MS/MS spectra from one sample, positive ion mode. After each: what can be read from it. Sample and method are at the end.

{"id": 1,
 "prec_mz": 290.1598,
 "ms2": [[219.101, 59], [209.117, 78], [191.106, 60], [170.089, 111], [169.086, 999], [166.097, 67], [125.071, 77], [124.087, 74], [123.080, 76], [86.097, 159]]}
Small ions: 125.071 C6H9N2O+, 124.087 C6H10N3+, 123.080 C8H11O+, 86.097 C5H12N+. Eluted at 10.3 min.

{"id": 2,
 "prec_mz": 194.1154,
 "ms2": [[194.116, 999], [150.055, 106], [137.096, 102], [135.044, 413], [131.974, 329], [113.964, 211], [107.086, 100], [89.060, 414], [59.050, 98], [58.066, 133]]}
Small ions: 89.060 C4H9O2+, 59.050 C3H7O+, 58.066 C3H8N+. Eluted at 10.4 min.

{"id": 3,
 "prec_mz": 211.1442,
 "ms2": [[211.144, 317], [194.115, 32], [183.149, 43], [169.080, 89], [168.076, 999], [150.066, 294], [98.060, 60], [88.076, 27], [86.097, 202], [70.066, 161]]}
Small ions: 98.060 C5H8NO+, 86.097 C5H12N+, 70.066 C4H8N+. Eluted at 10.4 min.

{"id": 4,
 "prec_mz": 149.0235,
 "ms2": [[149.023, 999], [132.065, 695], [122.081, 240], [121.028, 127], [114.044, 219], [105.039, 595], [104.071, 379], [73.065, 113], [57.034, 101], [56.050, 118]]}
Small ions: 57.034 C3H5O+. Eluted at 10.3 min.

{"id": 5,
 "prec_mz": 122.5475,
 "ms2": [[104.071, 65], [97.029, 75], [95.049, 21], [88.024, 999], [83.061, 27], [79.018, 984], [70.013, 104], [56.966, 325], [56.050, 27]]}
Unassigned. Eluted at 10.4 min.

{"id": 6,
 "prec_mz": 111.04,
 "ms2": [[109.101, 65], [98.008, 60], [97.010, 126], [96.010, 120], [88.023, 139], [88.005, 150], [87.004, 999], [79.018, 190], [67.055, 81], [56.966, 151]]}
Not annotated. Eluted at 10.4 min.

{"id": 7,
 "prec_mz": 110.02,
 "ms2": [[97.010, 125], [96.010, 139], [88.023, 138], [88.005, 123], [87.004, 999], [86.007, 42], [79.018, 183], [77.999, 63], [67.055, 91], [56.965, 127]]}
Not annotated. Eluted at 10.4 min.

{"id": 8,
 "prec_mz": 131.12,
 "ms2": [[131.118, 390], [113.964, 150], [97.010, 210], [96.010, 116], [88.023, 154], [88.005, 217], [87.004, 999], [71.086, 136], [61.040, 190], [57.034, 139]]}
Small ions: 71.086 C5H11+, 57.034 C3H5O+. Eluted at 10.3 min.

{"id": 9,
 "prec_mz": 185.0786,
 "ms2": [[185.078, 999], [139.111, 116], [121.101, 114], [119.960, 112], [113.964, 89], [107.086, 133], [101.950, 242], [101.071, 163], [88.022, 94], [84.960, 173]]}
No annotation. Eluted at 10.4 min.

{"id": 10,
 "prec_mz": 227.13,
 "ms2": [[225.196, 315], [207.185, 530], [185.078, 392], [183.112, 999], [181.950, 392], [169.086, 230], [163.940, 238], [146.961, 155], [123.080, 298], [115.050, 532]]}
No confident match or formula. Eluted at 10.3 min.

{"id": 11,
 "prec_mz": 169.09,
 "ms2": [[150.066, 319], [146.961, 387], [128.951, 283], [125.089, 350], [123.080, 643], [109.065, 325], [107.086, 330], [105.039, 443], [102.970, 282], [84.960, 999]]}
No annotation. Eluted at 10.3 min.

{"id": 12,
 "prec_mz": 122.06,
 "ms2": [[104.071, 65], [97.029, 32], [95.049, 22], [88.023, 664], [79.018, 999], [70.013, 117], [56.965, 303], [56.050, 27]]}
Small ions: 79.018 C5H3O+. Eluted at 10.5 min.

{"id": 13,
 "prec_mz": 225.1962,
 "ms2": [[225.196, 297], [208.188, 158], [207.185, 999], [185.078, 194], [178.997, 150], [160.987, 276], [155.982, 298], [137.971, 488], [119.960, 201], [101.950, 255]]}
No confident match or formula. Eluted at 10.5 min.

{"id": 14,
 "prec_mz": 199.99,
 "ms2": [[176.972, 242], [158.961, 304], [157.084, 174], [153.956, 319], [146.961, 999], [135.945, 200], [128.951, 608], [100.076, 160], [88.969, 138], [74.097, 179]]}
Likely inorganic or metal-containing ion. Estimated probability 0.80. Eluted at 10.4 min.

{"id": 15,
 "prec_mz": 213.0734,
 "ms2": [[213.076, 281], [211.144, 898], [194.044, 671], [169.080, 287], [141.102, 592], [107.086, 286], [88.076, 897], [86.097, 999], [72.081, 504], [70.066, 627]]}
Small ions: 70.066 C4H8N+. Eluted at 10.5 min.

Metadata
Source: Nostoc punctiforme
Mass spectrometer: Q Exactive
Preparation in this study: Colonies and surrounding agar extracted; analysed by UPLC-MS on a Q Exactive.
Strain: ATCC 29133 (PCC 73102)
Extract: colony and surrounding agar
Genotype: pks2 knockout
Medium: BG110 agar (no nitrogen)
Project: Nostoc punctiforme ATCC 29133
